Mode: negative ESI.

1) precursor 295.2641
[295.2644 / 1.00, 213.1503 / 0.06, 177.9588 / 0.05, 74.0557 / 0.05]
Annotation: Tentative composition C19H35O2-. It comes off at 329 s. Collision energy 30.

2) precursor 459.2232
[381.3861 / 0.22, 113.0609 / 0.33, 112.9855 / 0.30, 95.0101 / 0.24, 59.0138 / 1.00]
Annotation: Tentative composition C22H35O10-. A better scan would help confirm this. Estimated probability 0.84. The spectrum may be mixed. It comes off at 329 s. Collision energy 30.
Fragment ions: 113.0609 C6H9O2-; 59.0138 C2H3O2-

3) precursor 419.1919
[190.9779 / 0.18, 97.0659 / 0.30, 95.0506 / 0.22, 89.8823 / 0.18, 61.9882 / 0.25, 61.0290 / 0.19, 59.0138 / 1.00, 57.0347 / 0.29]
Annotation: Ion formula C19H31O10-; adduct and structure open. A better scan would help confirm this. Estimated probability 0.97. The spectrum may be mixed. It comes off at 330 s. Collision energy 30.
Fragment ions: 97.0659 C6H9O-; 95.0506 C6H7O-; 61.0290 C2H5O2-; 59.0138 C2H3O2-; 57.0347 C3H5O-

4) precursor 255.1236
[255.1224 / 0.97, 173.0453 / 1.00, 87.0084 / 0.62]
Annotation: Tentative composition C13H19O5-. Estimated probability 0.83. The spectrum may be mixed. It comes off at 328 s. Collision energy 30.
Fragment ions: 255.1224 precursor; 173.0453 C7H9O5-; 87.0084 C3H3O3-

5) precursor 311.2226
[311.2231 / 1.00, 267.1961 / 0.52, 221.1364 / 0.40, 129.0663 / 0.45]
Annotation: Tentative composition C18H31O4-. The spectrum may be mixed. It comes off at 329 s. Collision energy 30.

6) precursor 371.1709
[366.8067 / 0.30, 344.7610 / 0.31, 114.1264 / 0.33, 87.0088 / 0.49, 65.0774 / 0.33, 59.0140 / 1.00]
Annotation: Tentative composition C18H27O8-. Estimated probability 0.62. The spectrum may be mixed. It comes off at 330 s. Collision energy 30.
Fragment ions: 87.0088 C3H3O3-; 59.0140 C2H3O2-

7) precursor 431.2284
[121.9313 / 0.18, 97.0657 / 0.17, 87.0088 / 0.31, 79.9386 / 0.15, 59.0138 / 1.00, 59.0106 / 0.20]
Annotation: Ion formula C21H35O9-; adduct and structure open. A better scan would help confirm this. Estimated probability 0.95. It comes off at 328 s. Collision energy 30.
Fragment ions: 97.0657 C6H9O-; 87.0088 C3H3O3-; 59.0138 C2H3O2-

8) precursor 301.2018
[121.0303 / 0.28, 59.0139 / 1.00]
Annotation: Tentative composition C16H29O5-. Estimated probability 0.78. The spectrum may be mixed. It comes off at 329 s. Collision energy 30.
Fragment ions: 121.0303 C7H5O2-; 59.0139 C2H3O2-

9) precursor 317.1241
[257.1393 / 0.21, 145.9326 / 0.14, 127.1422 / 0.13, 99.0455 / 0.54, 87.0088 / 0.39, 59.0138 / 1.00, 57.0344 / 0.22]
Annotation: Tentative composition C14H21O8-. Estimated probability 0.57. The spectrum may be mixed. It comes off at 330 s. Collision energy 30.
Fragment ions: 99.0455 C5H7O2-; 87.0088 C3H3O3-; 59.0138 C2H3O2-; 57.0344 C3H5O-

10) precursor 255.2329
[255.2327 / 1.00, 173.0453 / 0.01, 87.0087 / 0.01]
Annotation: Tentative composition C16H31O2-. A better scan would help confirm this. It comes off at 329 s. Collision energy 30.

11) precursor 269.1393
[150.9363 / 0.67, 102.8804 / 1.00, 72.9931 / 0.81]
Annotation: Tentative composition C14H21O5-. A better scan would help confirm this. The spectrum may be mixed. It comes off at 329 s. Collision energy 30.

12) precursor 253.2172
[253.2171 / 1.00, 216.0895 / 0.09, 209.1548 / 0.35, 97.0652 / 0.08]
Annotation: C16H29O2-; most likely C16H30O2 as [M-H]-. No structure assigned. Estimated probability 0.81. The spectrum may be mixed. It comes off at 328 s. Collision energy 30.
Fragment ions: 253.2171 precursor; 209.1548 C13H21O2-; 97.0652 C6H9O-

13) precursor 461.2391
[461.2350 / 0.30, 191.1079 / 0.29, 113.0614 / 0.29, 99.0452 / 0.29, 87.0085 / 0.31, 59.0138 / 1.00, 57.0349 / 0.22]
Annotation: Tentative composition C22H37O10-. Estimated probability 0.71. The spectrum may be mixed. It comes off at 329 s. Collision energy 30.
Fragment ions: 461.2350 precursor; 191.1079 C12H15O2-; 113.0614 C6H9O2-; 99.0452 C5H7O2-; 87.0085 C3H3O3-; 59.0138 C2H3O2-; 57.0349 C3H5O-

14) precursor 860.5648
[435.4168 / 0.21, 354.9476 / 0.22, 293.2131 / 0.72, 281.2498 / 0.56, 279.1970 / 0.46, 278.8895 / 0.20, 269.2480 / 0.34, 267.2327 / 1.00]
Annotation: Tentatively the lipid PC 36:3;O2 (C44H82NO10P, [M+HCOO]-). A better scan would help confirm this. Estimated probability 0.53. It comes off at 328 s. Collision energy 30.
Fragment ions: 293.2131 C18H29O3-; 279.1970 C17H27O3-; 269.2480 C17H33O2-; 267.2327 C17H31O2-

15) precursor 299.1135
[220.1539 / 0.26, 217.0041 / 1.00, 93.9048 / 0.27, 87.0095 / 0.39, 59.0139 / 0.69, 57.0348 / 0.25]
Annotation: Tentative composition C14H19O7-. A better scan would help confirm this. The spectrum may be mixed. It comes off at 329 s. Collision energy 30.

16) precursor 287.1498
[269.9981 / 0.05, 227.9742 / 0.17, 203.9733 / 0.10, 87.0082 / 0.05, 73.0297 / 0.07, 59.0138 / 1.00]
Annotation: Tentative composition C14H23O6-. Estimated probability 0.57. The spectrum may be mixed. It comes off at 330 s. Collision energy 30.
Fragment ions: 87.0082 C3H3O3-; 73.0297 C3H5O2-; 59.0138 C2H3O2-

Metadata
Organism: Caenorhabditis elegans
Mass spectrometer: Thermo Orbitrap ID-X Tribrid
Method: negative mode lipidomics, C18
Time: day 1 adult
Material: whole worms (day 1 adults)
Genotype: osm-8(dr170) mutant
Medium: NGM plates with OP50, 51 mM NaCl
This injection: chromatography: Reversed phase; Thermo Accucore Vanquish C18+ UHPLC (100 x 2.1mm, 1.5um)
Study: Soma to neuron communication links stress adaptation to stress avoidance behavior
